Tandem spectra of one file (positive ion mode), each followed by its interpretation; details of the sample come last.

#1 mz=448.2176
(81.0703,7) (C6H9+)
(87.0444,14) (C4H7O2+)
(95.0858,11) (C7H11+)
(105.0699,7) (C8H9+)
(107.0860,13) (C8H11+)
(109.1014,9) (C8H13+)
(121.1014,7) (C9H13+)
(123.1174,7) (C9H15+)
(135.0803,15)
(135.1172,11) (C10H15+)
(145.1005,8) (C11H13+)
(155.0703,100) (C8H11O3+)
(173.0814,8) (C8H13O4+)
(173.0965,8) (C12H13O+)
(217.1234,7) (C14H17O2+)
(241.1070,10) (C12H17O5+)
(325.2155,8)
(367.2255,14)
(407.1832,9)
(413.2315,16)
(431.2440,17)
(448.2165,7) (C20H34NO10+ precursor)
Assignment: [M+NH4]+ of C20H30O10; a weak lead is CC1CC(=O)OC(C)CC(=O)OC(C)CC(=O)OC(C)CC(=O)OC(C)CC(=O)O1 or something close to it. Retention time: 9.4 min.
Candidates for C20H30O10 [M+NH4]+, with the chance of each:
CC1CC(=O)OC(C)CC(=O)OC(C)CC(=O)OC(C)CC(=O)OC(C)CC(=O)O1 (0.44)
none of these (0.56)

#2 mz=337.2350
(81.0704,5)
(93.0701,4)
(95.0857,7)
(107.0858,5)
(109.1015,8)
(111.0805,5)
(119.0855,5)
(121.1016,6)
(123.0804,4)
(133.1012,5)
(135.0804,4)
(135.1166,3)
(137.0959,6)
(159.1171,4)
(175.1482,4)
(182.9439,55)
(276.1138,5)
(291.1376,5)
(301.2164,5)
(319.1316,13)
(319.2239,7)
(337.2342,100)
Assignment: By mass alone: 137.0959 C9H13O+, 135.1166 C10H15+, 123.0804 C8H11O+, 121.1016 C9H13+, 119.0855 C9H11+, 111.0805 C7H11O+, 109.1015 C8H13+, 107.0858 C8H11+, 95.0857 C7H11+, 93.0701 C7H9+, 81.0704 C6H9+. Formula: undetermined. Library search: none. Retention time: 9.5 min.

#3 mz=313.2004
(81.0705,18) (C6H9+)
(85.0653,14) (C5H9O+)
(93.0705,17) (C7H9+)
(95.0497,14) (C6H7O+)
(95.0860,35) (C7H11+)
(97.0651,17) (C6H9O+)
(101.0965,89) (C6H13O+)
(107.0859,18) (C8H11+)
(109.1013,24) (C8H13+)
(119.0857,13) (C9H11+ (C8H18O5 lost))
(121.1013,29) (C9H13+ (C8H16O5 lost))
(123.0805,26) (C8H11O+ (C9H18O4 lost))
(133.1010,19)
(139.1118,31) (C9H15O+ (C8H14O4 lost))
(141.0546,17) (C7H9O3+ (C10H20O2 lost))
(151.1117,18) (C10H15O+ (C7H14O4 lost))
(161.0959,14)
(179.1068,30) (C11H15O2+ (C6H14O3 lost))
(183.1016,30) (C10H15O3+ (C7H14O2 lost))
(225.1116,100) (C12H17O4+ (C5H12O lost))
(235.1691,24) (C15H23O2+ (C2H6O3 lost))
(267.1962,78) (C16H27O3+ (CH2O2 lost))
Assignment: Ion C17H29O5+, likely [M+H]+ of C17H28O5; structure open. Retention time: 9.5 min.

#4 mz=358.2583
(87.0445,14) (C4H7O2+)
(95.0861,10) (C7H11+)
(101.0966,25) (C6H13O+)
(109.1015,7) (C8H13+)
(115.0392,59) (C5H7O3+)
(123.0805,8) (C8H11O+)
(133.1014,8)
(139.1119,9) (C9H15O+)
(141.0545,7) (C7H9O3+)
(153.0912,32) (C9H13O2+)
(165.0915,8) (C10H13O2+ (C9H23NO3 lost))
(179.1067,8) (C11H15O2+ (C8H21NO3 lost))
(183.1019,20) (C10H15O3+ (C9H21NO2 lost))
(193.1589,12) (C13H21O+ (C6H15NO4 lost))
(207.1010,7)
(225.1120,14)
(235.1697,7)
(239.1269,26)
(267.1955,100) (C16H27O3+ (C3H9NO2 lost))
(295.1913,10) (C17H27O4+ (C2H9NO lost))
(312.2033,7)
(340.1973,9)
Assignment: Tentative composition C19H36NO5+. Retention time: 9.5 min.

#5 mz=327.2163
(95.0860,12) (C7H11+)
(107.0859,16) (C8H11+)
(109.0651,12) (C7H9O+)
(119.0857,18) (C9H11+)
(121.1014,19) (C9H13+)
(123.0806,18) (C8H11O+)
(133.1012,21)
(147.1168,25) (C11H15+ (C7H16O5 lost))
(149.0960,33) (C10H13O+ (C8H18O4 lost))
(151.1480,19) (C11H19+ (C7H12O5 lost))
(161.0961,17)
(163.1116,12) (C11H15O+ (C7H16O4 lost))
(165.1273,30) (C11H17O+ (C7H14O4 lost))
(175.1120,23) (C12H15O+ (C6H16O4 lost))
(179.1067,14) (C11H15O2+ (C7H16O3 lost))
(193.1225,20) (C12H17O2+ (C6H14O3 lost))
(221.1169,26)
(231.1744,22) (C16H23O+ (C2H8O4 lost))
(249.1848,100) (C16H25O2+ (C2H6O3 lost))
(267.1953,84) (C16H27O3+ (C2H4O2 lost))
(277.1796,49) (C17H25O3+ (CH6O2 lost))
(295.1910,14) (C17H27O4+ (CH4O lost))
Assignment: Ion C18H31O5+, likely [M+H]+ of C18H30O5; structure open. Retention time: 9.6 min.

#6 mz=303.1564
(81.0704,41) (C6H9+)
(93.0703,25) (C7H9+)
(95.0860,36) (C7H11+)
(107.0858,27) (C8H11+ (C8H13NaO4 lost))
(109.1015,26) (C8H13+ (C8H11NaO4 lost))
(111.0807,16) (C7H11O+ (C9H13NaO3 lost))
(119.0856,27) (C9H11+ (C7H13NaO4 lost))
(121.1013,33) (C9H13+ (C7H11NaO4 lost))
(123.1169,18) (C9H15+ (C7H9NaO4 lost))
(133.1012,32)
(135.1169,20) (C10H15+ (C6H9NaO4 lost))
(145.1010,24) (C11H13+ (C5H11NaO4 lost))
(147.1167,26) (C11H15+ (C5H9NaO4 lost))
(159.1168,25) (C12H15+ (C4H9NaO4 lost))
(161.1327,16) (C12H17+ (C4H7NaO4 lost))
(171.1171,17) (C13H15+ (C3H9NaO4 lost))
(173.1325,21) (C13H17+ (C3H7NaO4 lost))
(203.1430,20) (C14H19O+ (C2H5NaO3 lost))
(257.1905,18)
(285.1846,24)
(285.2211,40)
(303.1569,100) (C16H24NaO4+ precursor)
Assignment: Ion C16H24NaO4+, likely [M+Na]+ of C16H24O4; structure open. Another ion of the same compound would help confirm this. Retention time: 9.6 min.

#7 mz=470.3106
(81.0706,7) (C6H9+)
(83.0497,16) (C5H7O+)
(93.0704,5) (C7H9+)
(95.0862,6) (C7H11+)
(98.9848,5)
(101.0602,5) (C5H9O2+)
(105.0702,5) (C8H9+)
(107.0497,12) (C7H7O+)
(119.0859,5) (C9H11+)
(127.0758,6) (C7H11O2+)
(133.1019,5)
(135.0807,5)
(149.0595,14) (C9H9O2+)
(163.1117,13) (C11H15O+)
(173.0211,5)
(175.0964,100) (C8H15O4+)
(219.1738,18) (C15H23O+)
(267.1222,32) (C14H19O5+)
(323.1492,56)
(323.1859,19) (C18H27O5+ (C7H17NO2 lost))
(341.1589,8) (C17H25O7+ (C8H19N lost))
(379.2120,34)
Assignment: Ion C25H44NO7+, likely [M+NH4]+ of C25H40O7; structure open. Retention time: 9.9 min.
Candidates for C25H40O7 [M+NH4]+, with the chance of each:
CCC(=O)OCC(CO)(CO)COC(=O)CCc1cc(C(C)(C)C)c(O)c(C(C)(C)C)c1 (in silico) (0.20)
none of these (0.80)

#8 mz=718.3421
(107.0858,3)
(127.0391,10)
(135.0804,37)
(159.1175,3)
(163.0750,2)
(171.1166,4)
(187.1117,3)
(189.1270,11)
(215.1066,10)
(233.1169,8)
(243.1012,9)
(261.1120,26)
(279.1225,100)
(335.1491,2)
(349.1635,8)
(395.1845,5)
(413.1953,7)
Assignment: By mass alone: 127.0391 C6H7O3+. Formula: undetermined. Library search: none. Retention time: 10.2 min.

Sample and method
Source given for the study: environmental samples
MS platform: Q Exactive
Preparation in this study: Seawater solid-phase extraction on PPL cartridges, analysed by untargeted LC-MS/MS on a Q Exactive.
Material: coastal sea water DOM
Extract: PPL solid-phase extraction
Data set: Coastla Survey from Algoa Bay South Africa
